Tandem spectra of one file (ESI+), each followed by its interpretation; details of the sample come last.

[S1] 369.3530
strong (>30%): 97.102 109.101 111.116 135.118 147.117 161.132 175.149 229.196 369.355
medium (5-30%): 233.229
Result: No formula scored well. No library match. Retention 989 s.

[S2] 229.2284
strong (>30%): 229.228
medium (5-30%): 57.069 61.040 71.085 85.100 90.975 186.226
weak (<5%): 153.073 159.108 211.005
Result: [M+H]+ of C13H28N2O; a weak lead is dodecylurea, CCCCCCCCCCCCNC(N)=O or something close to it. A better scan would help confirm this. Retention 989 s.
Structure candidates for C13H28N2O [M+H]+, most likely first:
- dodecylurea, CCCCCCCCCCCCNC(N)=O, p=0.69
- other, p=0.31
Fragment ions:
- 57.069 C4H9+
- 71.085 C5H11+
- 229.228 precursor

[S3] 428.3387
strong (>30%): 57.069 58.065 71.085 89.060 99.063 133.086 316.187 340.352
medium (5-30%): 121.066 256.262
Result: Tentative composition C24H46NO5+. Retention 991 s.

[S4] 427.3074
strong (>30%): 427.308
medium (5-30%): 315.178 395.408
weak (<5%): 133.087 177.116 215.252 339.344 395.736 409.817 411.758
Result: Tentative composition C24H43O6+. This ion alone may not settle the call. Retention 993 s.

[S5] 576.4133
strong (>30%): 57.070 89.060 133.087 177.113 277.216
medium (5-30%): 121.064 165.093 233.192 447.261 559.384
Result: Tentatively Anapoe-X-114, CC(C)(C)CC(C)(C)c1ccc(OCCOCCOCCOCCOCCOCCOCCOCCO)cc1 (C30H54O9, [M+NH4]+). Retention 995 s.
Structure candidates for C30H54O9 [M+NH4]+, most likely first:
- Anapoe-X-114, CC(C)(C)CC(C)(C)c1ccc(OCCOCCOCCOCCOCCOCCOCCOCCO)cc1, p=0.53
- CCCCCCCCc1ccc(OCCOCCOCCOCCOCCOCCOCCOCCO)cc1, p=0.11
- other, p=0.36
Fragment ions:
- 57.070 C4H9+
- 89.060 C4H9O2+
- 133.087 C6H13O3+
- 177.113 C8H17O4+
- 233.192 C16H25O+
- 277.216 C18H29O2+
- 447.261 C22H39O9+
- 559.384 C30H55O9+

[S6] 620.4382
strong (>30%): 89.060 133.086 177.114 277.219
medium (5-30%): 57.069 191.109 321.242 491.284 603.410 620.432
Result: Tentatively Igepal CA, CC(C)(C)CC(C)(C)c1ccc(OCCOCCOCCOCCOCCOCCOCCOCCOCCO)cc1 (C32H58O10, [M+NH4]+). Retention 996 s.
Structure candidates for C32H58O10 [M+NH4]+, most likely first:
- Igepal CA, CC(C)(C)CC(C)(C)c1ccc(OCCOCCOCCOCCOCCOCCOCCOCCOCCO)cc1, p=0.64
- CCCCCCCCc1ccc(OCCOCCOCCOCCOCCOCCOCCOCCOCCO)cc1, p=0.06
- other, p=0.30
Fragment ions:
- 57.069 C4H9+
- 89.060 C4H9O2+
- 133.086 C6H13O3+
- 321.242 C20H33O3+
- 491.284 C24H43O10+
- 603.410 C32H59O10+
- 620.432 precursor

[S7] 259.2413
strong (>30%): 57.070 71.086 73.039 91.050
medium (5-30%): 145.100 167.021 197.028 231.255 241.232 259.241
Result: No formula scored well. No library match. Retention 997 s.

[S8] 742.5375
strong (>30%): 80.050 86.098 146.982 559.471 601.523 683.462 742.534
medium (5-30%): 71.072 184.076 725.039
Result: Tentative composition C39H78NNaO8P+. Class: Glycerophospholipids. Retention 998 s.
Fragment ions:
- 80.050 C5H6N+
- 86.098 C5H12N+
- 146.982 C2H5NaO4P+
- 184.076 C12H10NO+
- 683.462 C36H69NaO8P+
- 742.534 precursor

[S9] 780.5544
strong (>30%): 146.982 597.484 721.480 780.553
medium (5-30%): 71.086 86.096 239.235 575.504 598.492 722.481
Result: A weak lead: PC 34:2, C42H80NO8P, [M+Na]+. Retention 998 s.
Fragment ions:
- 71.086 C5H11+
- 86.096 C5H12N+
- 146.982 C2H5NaO4P+
- 598.492 C33H70NNaO4P+
- 721.480 C39H71NaO8P+
- 780.553 precursor

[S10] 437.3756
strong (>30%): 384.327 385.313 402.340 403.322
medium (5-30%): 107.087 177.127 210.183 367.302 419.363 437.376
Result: Losses from the precursor: H2O to 419.363. No formula scored well. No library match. Retention 1000 s.

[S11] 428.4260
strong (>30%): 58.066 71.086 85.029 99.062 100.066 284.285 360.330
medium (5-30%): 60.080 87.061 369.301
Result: Tentative composition C30H54N+. Retention 1002 s.

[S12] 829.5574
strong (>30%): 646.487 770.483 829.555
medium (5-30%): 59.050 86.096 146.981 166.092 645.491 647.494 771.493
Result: Losses from the precursor: C3H9N to 770.483. No formula scored well. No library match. Retention 1002 s.

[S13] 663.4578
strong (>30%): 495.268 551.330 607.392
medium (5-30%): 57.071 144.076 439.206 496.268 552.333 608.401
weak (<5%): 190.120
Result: [M+H]+ of C42H63O4P, probably Tris(2,4-di-tert-butylphenyl)phosphate, CC(C)(C)c1ccc(OP(=O)(Oc2ccc(C(C)(C)C)cc2C(C)(C)C)Oc2ccc(C(C)(C)C)cc2C(C)(C)C)c(C(C)(C)C)c1. Retention 1004 s.
Structure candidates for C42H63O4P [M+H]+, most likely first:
- Tris(2,4-di-tert-butylphenyl)phosphate, CC(C)(C)c1ccc(OP(=O)(Oc2ccc(C(C)(C)C)cc2C(C)(C)C)Oc2ccc(C(C)(C)C)cc2C(C)(C)C)c(C(C)(C)C)c1, p=0.80
- other, p=0.20
Fragment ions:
- 57.071 C4H9+
- 439.206 C26H32O4P+
- 495.268 C30H40O4P+
- 551.330 C34H48O4P+
- 607.392 C38H56O4P+
- 608.401 C38H57O4P+•

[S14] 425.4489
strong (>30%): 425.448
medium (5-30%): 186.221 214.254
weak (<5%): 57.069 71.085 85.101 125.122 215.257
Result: [M+H]+ of C27H56N2O; probably 1-dodecyl-3-tetradecylurea, CCCCCCCCCCCCCCNC(=O)NCCCCCCCCCCCC or a near isomer. Retention 1005 s.
Structure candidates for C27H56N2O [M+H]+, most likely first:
- 1-dodecyl-3-tetradecylurea, CCCCCCCCCCCCCCNC(=O)NCCCCCCCCCCCC, p=0.74
- other, p=0.26
Fragment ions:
- 57.069 C4H9+
- 71.085 C5H11+
- 85.101 C6H13+
- 186.221 C12H28N+
- 214.254 C14H32N+
- 425.448 precursor

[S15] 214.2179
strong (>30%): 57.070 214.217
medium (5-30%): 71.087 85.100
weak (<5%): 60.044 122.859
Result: Tentative composition C13H28NO+. This spectrum alone may not be enough to confirm it. Retention 1005 s.
Fragment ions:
- 57.070 C4H9+
- 60.044 C2H6NO+
- 214.217 precursor

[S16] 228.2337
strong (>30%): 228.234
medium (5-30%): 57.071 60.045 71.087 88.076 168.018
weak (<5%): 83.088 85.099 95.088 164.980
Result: Ion formula C14H30NO+; adduct and structure open. A better scan would help confirm this. Retention 1010 s.

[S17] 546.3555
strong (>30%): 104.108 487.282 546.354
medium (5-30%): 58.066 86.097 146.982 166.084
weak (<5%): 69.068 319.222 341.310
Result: A weak lead: LPC 18:0, C26H54NO7P, [M+Na]+. Retention 1010 s.
Fragment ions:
- 58.066 C3H8N+
- 86.097 C5H12N+
- 104.108 C5H14NO+
- 146.982 C2H5NaO4P+
- 166.084 C7H13NNaO2+
- 487.282 C23H45NaO7P+
- 546.354 precursor

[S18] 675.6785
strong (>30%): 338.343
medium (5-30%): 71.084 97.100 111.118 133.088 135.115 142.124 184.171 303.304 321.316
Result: Probably FA 22:1 amide, C22H43NO, as [2M+H]+. This ion alone may not settle the call. Retention 1016 s.
Fragment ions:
- 111.118 C8H15+
- 184.171 C11H22NO+
- 303.304 C22H39+
- 321.316 C22H41O+
- 338.343 C22H44NO+

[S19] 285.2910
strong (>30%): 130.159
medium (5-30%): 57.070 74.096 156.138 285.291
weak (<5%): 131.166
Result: [M+H]+ of C17H36N2O, probably 1,1,3,3-Tetrabutylurea, CCCCN(CCCC)C(O)=[N+](CCCC)CCCC. Retention 1018 s.
Structure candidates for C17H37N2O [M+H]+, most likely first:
- 1,1,3,3-Tetrabutylurea, CCCCN(CCCC)C(O)=[N+](CCCC)CCCC, p=0.72
- other, p=0.28
Fragment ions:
- 57.070 C4H9+
- 74.096 C4H12N+
- 130.159 C8H20N+
- 156.138 C9H18NO+
- 285.291 precursor

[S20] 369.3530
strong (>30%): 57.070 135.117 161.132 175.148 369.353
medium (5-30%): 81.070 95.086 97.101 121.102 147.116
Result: Tentatively Cholesterol, CC(C)CCCC(C)C1CCC2C3CC=C4CC(O)CCC4(C)C3CCC12C (C27H46O, [M+H-H2O]+). Class: Steroids and steroid derivatives. Retention 1019 s.
Structure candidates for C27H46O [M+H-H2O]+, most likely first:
- Cholesterol, CC(C)CCCC(C)C1CCC2C3CC=C4CC(O)CCC4(C)C3CCC12C, p=0.58
- other, p=0.42
Fragment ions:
- 57.070 C4H9+
- 81.070 C6H9+
- 95.086 C7H11+
- 97.101 C7H13+
- 121.102 C9H13+
- 135.117 C10H15+
- 147.116 C11H15+
- 161.132 C12H17+
- 175.148 C13H19+
- 369.353 precursor

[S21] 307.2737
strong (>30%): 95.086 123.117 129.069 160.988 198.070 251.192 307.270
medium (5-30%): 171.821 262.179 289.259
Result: No formula scored well. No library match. Retention 1020 s.

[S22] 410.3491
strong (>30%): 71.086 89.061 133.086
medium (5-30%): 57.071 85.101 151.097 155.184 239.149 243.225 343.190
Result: Ion formula C21H48NO6+; adduct and structure open. Class: Organooxygen compounds. A better scan would help confirm this. Retention 1021 s.
Fragment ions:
- 71.086 C5H11+
- 85.101 C6H13+
- 151.097 C6H15O4+
- 239.149 C10H23O6+

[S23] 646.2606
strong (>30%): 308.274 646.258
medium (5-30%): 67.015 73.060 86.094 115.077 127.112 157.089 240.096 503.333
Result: No formula scored well. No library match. Retention 1022 s.

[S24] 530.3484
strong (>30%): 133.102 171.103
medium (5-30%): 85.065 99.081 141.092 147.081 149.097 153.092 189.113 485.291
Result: C31H48NO6+; most likely C31H44O6 as [M+NH4]+. No structure assigned. Class: Benzene and substituted derivatives. Retention 1025 s.
Fragment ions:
- 85.065 C5H9O+
- 99.081 C6H11O+
- 133.102 C10H13+
- 141.092 C8H13O2+
- 147.081 C10H11O+
- 153.092 C9H13O2+
- 171.103 C9H15O3+
- 189.113 C9H17O4+
- 485.291 C29H41O6+

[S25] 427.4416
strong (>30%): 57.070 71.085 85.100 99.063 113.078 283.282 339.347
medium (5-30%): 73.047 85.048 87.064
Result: No formula scored well. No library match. Retention 1025 s.

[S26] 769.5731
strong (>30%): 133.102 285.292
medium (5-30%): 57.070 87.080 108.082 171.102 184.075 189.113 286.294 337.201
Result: No formula scored well. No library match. Retention 1028 s.

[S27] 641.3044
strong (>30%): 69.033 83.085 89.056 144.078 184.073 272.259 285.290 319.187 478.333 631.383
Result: No formula scored well. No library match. Retention 1028 s.

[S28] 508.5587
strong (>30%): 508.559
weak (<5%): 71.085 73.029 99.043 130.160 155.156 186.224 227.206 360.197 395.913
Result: No formula scored well. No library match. Retention 1029 s.

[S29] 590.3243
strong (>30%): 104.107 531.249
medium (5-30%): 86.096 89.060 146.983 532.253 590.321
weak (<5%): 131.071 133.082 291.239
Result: A weak lead: LPC 22:6, C30H50NO7P, [M+Na]+. Retention 1031 s.
Fragment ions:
- 86.096 C5H12N+
- 104.107 C5H14NO+
- 131.071 C6H11O3+
- 146.983 C2H5NaO4P+
- 531.249 C27H41NaO7P+
- 590.321 precursor

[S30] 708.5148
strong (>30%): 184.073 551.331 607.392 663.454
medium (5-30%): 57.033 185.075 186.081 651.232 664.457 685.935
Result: Losses from the precursor: C2H7N to 663.454. No formula scored well. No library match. Retention 1033 s.

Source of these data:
Source: Mus musculus
Mass spectrometer: 6545 Q-TOF LC/MS
Preparation in this study: BALF extracted with chloroform-methanol-water (1:3:1); LC-MS/MS on Agilent 6545 Q-TOF, Poroshell 120 SB-C18 column (2.1 x 100 mm, 2.7 um), positive electrospray.
Sample: material: bronchoalveolar lavage fluid; latitude and longitude as deposited: 40.00 N, 83.02 W; treatment: sham; extract: chloroform-methanol-water (1:3:1); health: ARDS (acute respiratory distress syndrome)
Title: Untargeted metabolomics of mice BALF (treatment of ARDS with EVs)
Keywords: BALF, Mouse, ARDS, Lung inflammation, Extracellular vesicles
